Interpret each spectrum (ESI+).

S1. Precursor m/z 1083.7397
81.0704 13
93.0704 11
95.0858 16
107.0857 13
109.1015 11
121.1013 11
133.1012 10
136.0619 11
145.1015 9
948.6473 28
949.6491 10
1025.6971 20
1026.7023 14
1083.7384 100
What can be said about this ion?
Fragments with one fitting formula: 109.1015 C8H13+, 107.0857 C8H11+, 95.0858 C7H11+, 93.0704 C7H9+, 81.0704 C6H9+. Retention 10.4 min.

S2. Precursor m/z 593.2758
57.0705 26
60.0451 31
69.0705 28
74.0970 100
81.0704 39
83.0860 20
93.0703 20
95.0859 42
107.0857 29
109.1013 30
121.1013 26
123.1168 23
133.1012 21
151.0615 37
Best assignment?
Fragments with one fitting formula: 151.0615 C6H7N4O+, 109.1013 C8H13+, 107.0857 C8H11+, 95.0859 C7H11+, 93.0703 C7H9+, 83.0860 C6H11+, 81.0704 C6H9+, 74.0970 C4H12N+. Retention 10.4 min.

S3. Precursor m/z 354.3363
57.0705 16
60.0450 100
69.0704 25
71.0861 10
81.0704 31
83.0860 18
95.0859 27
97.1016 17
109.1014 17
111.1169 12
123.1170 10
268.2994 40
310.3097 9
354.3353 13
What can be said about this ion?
Ion C22H44NO2+, likely [M+H]+ of C22H43NO2; structure open. This scan alone may not settle the call. Retention 10.5 min.
Peak formulas, by exact mass: 354.3353 C22H44NO2+ (precursor) | 268.2994 C18H38N+ (C4H6O2 lost) | 111.1169 C8H15+ | 109.1014 C8H13+ | 97.1016 C7H13+ | 95.0859 C7H11+ | 83.0860 C6H11+ | 81.0704 C6H9+ | 71.0861 C5H11+ | 69.0704 C5H9+ | 60.0450 C2H6NO+ | 57.0705 C4H9+

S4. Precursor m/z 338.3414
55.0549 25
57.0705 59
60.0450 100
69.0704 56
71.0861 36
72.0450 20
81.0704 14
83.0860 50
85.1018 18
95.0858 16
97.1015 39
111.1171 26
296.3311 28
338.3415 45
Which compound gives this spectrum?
Ion C22H44NO+, likely [M+H]+ of C22H43NO; structure open. Retention 10.5 min.
Peak formulas, by exact mass: 338.3415 C22H44NO+ (precursor) | 296.3311 C20H42N+ (C2H2O lost) | 111.1171 C8H15+ | 97.1015 C7H13+ | 95.0858 C7H11+ | 85.1018 C6H13+ | 83.0860 C6H11+ | 81.0704 C6H9+ | 72.0450 C3H6NO+ | 71.0861 C5H11+ | 69.0704 C5H9+ | 60.0450 C2H6NO+ | 57.0705 C4H9+ | 55.0549 C4H7+
Candidates for C22H43NO [M+H]+, with the chance of each: N-[(E,7R,11R)-3,7,11,15-tetramethylhexadec-2-enyl]acetamide, CC(=O)NCC=C(C)CCCC(C)CCCC(C)CCCC(C)C, p=0.28 | CCCCCCCCC=CCCCCCCCCCCNC(C)=O (in silico), p=0.08 | none of these, p=0.64

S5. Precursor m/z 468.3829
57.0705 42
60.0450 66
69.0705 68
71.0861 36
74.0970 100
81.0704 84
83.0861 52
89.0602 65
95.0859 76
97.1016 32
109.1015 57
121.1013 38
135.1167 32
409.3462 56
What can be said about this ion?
Tentative composition C31H50NO2+. This ion alone may not settle the call. Retention 10.5 min.
Peak formulas, by exact mass: 409.3462 C29H45O+ (C2H5NO lost) | 109.1015 C8H13+ | 97.1016 C7H13+ | 95.0859 C7H11+ | 83.0861 C6H11+ | 81.0704 C6H9+ | 74.0970 C4H12N+ | 71.0861 C5H11+ | 69.0705 C5H9+ | 60.0450 C2H6NO+ | 57.0705 C4H9+

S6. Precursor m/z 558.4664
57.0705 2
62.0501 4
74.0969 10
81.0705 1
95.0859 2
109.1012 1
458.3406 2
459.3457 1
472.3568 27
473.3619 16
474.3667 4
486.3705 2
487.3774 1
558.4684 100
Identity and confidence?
Fragments with one fitting formula: 95.0859 C7H11+, 81.0705 C6H9+, 74.0969 C4H12N+. Retention 10.5 min.

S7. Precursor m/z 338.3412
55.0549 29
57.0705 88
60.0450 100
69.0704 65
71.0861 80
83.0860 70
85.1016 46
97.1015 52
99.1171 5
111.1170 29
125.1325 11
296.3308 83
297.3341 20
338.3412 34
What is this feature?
Ion C22H44NO+, likely [M+H]+ of C22H43NO; structure open. Retention 10.6 min.
Peak formulas, by exact mass: 338.3412 C22H44NO+ (precursor) | 296.3308 C20H42N+ (C2H2O lost) | 125.1325 C9H17+ | 111.1170 C8H15+ | 99.1171 C7H15+ | 97.1015 C7H13+ | 85.1016 C6H13+ | 83.0860 C6H11+ | 71.0861 C5H11+ | 69.0704 C5H9+ | 60.0450 C2H6NO+ | 57.0705 C4H9+ | 55.0549 C4H7+
Candidates for C22H43NO [M+H]+, with the chance of each: N-[(E,7R,11R)-3,7,11,15-tetramethylhexadec-2-enyl]acetamide, CC(=O)NCC=C(C)CCCC(C)CCCC(C)CCCC(C)C, p=0.15 | CCCCCCCCC=CCCCCCCCCCCNC(C)=O (in silico), p=0.08 | none of these, p=0.77

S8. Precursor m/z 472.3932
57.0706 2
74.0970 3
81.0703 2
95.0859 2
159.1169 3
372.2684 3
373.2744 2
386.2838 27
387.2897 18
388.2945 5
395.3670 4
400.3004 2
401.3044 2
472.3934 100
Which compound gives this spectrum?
Fragments with one fitting formula: 95.0859 C7H11+, 81.0703 C6H9+. Retention 10.6 min.

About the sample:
Source given for the study: environmental samples
Instrument: Q Exactive HF
Study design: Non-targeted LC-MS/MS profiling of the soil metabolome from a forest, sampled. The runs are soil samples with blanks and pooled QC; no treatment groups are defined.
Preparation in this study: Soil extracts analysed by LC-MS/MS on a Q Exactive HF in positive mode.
Material: forest soil
Setting: forest
Method: positive mode LC-MS/MS, Q Exactive HF
Dataset: Tuebingen Forest Soil Meta-Metabolome
